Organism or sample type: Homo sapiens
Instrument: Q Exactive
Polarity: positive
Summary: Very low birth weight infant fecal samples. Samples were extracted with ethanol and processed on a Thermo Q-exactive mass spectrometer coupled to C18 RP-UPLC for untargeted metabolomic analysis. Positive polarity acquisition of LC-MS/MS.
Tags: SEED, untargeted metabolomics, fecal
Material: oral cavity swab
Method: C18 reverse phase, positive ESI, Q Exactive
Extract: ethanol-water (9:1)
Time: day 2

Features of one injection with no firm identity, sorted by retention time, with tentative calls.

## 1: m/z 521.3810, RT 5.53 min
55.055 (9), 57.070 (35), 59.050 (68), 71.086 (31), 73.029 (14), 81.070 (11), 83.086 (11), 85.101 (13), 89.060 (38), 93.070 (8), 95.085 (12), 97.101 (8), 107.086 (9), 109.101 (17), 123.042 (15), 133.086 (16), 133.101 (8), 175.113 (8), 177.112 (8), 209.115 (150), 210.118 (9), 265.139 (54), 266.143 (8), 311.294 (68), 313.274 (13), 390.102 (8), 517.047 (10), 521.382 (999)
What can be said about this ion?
Best ion formula, uncertain: C29H54NaO6+.
Peak assignments: 55.055 C4H7+; 57.070 C4H9+; 59.050 C3H7O+; 71.086 C5H11+; 73.029 C3H5O2+; 81.070 C6H9+; 83.086 C6H11+; 85.101 C6H13+; 93.070 C7H9+; 95.085 C7H11+; 97.101 C7H13+; 107.086 C8H11+; 109.101 C8H13+; 123.042 C5H8NaO2+; 175.113 C12H15O+; 209.115 C10H18NaO3+; 265.139 C13H22NaO4+; 311.294 C20H39O2+; 313.274 C19H37O3+; 521.382 C29H54NaO6+ (precursor)

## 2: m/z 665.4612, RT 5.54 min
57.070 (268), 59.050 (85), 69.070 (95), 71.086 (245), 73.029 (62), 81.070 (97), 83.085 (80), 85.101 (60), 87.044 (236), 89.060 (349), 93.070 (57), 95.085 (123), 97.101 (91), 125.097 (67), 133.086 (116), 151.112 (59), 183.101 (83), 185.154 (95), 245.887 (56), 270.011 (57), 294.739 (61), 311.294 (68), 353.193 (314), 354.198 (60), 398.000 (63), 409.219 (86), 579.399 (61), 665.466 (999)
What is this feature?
Fragments with one fitting formula: 97.101 C7H13+, 95.085 C7H11+, 93.070 C7H9+, 89.060 C4H9O2+, 87.044 C4H7O2+, 85.101 C6H13+, 83.085 C6H11+, 81.070 C6H9+, 73.029 C3H5O2+, 71.086 C5H11+, 69.070 C5H9+, 59.050 C3H7O+, 57.070 C4H9+. No formula scored well. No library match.

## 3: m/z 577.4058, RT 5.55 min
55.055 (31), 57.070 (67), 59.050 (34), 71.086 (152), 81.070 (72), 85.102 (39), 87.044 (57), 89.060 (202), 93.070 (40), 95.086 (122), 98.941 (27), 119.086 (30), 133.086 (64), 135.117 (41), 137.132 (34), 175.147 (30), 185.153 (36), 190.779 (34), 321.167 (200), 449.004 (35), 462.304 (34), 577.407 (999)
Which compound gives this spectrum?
Best ion formula, uncertain: C32H58NaO7+. Confidence 0.64.
Peak assignments: 55.055 C4H7+; 57.070 C4H9+; 59.050 C3H7O+; 71.086 C5H11+; 81.070 C6H9+; 85.102 C6H13+; 87.044 C4H7O2+; 93.070 C7H9+; 95.086 C7H11+; 119.086 C9H11+; 135.117 C10H15+; 137.132 C10H17+; 175.147 C13H19+; 185.153 C11H21O2+; 321.167 C16H26NaO5+; 577.407 C32H58NaO7+ (precursor)

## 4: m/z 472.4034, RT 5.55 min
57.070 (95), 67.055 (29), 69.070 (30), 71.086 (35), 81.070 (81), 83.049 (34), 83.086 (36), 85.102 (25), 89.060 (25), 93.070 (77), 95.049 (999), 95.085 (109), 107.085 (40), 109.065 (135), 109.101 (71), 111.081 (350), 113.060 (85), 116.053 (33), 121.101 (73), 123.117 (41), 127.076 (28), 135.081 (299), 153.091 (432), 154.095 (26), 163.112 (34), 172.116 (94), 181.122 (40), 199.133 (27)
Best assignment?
Fragments with one fitting formula: 109.101 C8H13+, 95.085 C7H11+, 93.070 C7H9+, 81.070 C6H9+, 57.070 C4H9+. No formula scored well. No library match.

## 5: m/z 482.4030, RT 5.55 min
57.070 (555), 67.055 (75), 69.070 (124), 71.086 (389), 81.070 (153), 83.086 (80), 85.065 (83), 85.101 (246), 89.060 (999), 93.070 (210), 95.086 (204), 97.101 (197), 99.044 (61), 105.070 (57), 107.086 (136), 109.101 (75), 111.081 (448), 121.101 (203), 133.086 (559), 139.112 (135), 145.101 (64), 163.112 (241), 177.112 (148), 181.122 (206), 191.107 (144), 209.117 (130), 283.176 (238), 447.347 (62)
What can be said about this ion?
Ion C25H56NO7+, likely [M+NH4]+ of C25H52O7; structure open. Likely class: Organooxygen compounds. This scan alone may not settle the call. Confidence 0.92.
Peak assignments: 57.070 C4H9+; 67.055 C5H7+; 69.070 C5H9+; 71.086 C5H11+; 81.070 C6H9+; 83.086 C6H11+; 85.065 C5H9O+; 85.101 C6H13+; 93.070 C7H9+; 95.086 C7H11+; 97.101 C7H13+; 99.044 C5H7O2+; 105.070 C8H9+; 107.086 C8H11+; 109.101 C8H13+; 111.081 C7H11O+; 139.112 C9H15O+; 145.101 C11H13+; 163.112 C11H15O+; 181.122 C11H17O2+; 191.107 C12H15O2+; 209.117 C12H17O3+; 283.176 C12H27O7+ (loss of C13H29N)
Ranked candidates for C25H52O7 [M+NH4]+: CCCCCCCCCCCCCOCCOCCOCCOCCOCCOCCO, p=0.43; not listed, p=0.57

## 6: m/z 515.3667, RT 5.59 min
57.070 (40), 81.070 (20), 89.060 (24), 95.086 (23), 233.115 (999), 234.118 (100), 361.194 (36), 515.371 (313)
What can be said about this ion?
Ion C30H52NaO5+, likely [M+Na]+ of C30H52O5; structure open. Confidence 0.86.
Peak assignments: 233.115 C12H18NaO3+; 515.371 C30H52NaO5+ (precursor)

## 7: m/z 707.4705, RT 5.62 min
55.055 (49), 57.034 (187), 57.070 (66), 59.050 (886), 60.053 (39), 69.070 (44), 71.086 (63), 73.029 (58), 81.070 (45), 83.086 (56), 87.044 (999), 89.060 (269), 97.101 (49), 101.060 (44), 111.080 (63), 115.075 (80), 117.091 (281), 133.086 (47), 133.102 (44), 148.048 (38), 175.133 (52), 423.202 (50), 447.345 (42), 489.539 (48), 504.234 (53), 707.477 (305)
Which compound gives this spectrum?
Best ion formula, uncertain: C38H68NaO10+.
Peak assignments: 55.055 C4H7+; 57.034 C3H5O+; 57.070 C4H9+; 59.050 C3H7O+; 69.070 C5H9+; 71.086 C5H11+; 73.029 C3H5O2+; 81.070 C6H9+; 83.086 C6H11+; 87.044 C4H7O2+; 97.101 C7H13+; 101.060 C5H9O2+; 111.080 C7H11O+; 115.075 C6H11O2+; 117.091 C6H13O2+; 175.133 C9H19O3+; 707.477 C38H68NaO10+ (precursor)

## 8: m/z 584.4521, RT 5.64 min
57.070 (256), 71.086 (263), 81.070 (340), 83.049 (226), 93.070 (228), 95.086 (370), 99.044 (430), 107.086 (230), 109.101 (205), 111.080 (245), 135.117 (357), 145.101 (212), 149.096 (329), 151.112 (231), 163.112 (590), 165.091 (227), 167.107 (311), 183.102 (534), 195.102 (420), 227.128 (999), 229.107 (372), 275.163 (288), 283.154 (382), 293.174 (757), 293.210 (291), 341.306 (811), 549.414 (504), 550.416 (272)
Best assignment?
Precursor loses H2O + NH3 to 549.414. Tentative formulas, best first: C33H62NO7+ (96% of fragment height). If C33H62NO7+: fragment formulas: 549.414 C33H57O6+, 341.306 C21H41O3+, 293.210 C18H29O3+, 293.174 C17H25O4+, 283.154 C15H23O5+, 275.163 C17H23O3+, 229.107 C11H17O5+, 227.128 C12H19O4+, 195.102 C11H15O3+, 183.102 C10H15O3+, 167.107 C10H15O2+, 165.091 C10H13O2+, 163.112 C11H15O+, 151.112 C10H15O+, 149.096 C10H13O+, 145.101 C11H13+, 135.117 C10H15+, 111.080 C7H11O+, 109.101 C8H13+, 107.086 C8H11+, 99.044 C5H7O2+, 95.086 C7H11+, 93.070 C7H9+, 83.049 C5H7O+, 81.070 C6H9+, 71.086 C5H11+, 57.070 C4H9+. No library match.
